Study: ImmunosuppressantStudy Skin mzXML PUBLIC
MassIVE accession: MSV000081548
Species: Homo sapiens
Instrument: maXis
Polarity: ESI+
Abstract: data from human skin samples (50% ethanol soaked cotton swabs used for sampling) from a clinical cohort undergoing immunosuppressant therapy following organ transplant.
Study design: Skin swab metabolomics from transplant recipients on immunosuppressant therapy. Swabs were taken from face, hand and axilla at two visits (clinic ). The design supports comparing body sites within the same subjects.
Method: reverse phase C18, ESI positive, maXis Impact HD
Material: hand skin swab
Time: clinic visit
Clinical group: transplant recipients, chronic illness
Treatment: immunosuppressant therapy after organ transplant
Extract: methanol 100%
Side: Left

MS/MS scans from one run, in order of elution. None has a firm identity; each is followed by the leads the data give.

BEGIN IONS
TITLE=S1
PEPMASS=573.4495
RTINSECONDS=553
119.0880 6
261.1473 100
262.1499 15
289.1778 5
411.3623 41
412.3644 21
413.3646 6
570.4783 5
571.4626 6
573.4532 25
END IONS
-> Tentative composition C36H61O5+. A better scan would help confirm this. (p = 0.77)

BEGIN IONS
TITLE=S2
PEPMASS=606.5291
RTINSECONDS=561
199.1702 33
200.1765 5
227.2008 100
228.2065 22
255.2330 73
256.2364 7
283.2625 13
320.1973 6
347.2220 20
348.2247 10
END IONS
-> Tentative formulas, best first: C34H72NO7+ (63% of fragment height). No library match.

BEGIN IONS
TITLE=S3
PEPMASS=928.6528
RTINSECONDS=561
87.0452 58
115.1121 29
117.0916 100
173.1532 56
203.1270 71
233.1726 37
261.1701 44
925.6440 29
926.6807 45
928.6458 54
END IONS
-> Low-mass fragments fit 117.0916 C6H13O2+, 115.1121 C7H15O+. No formula scored well. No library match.
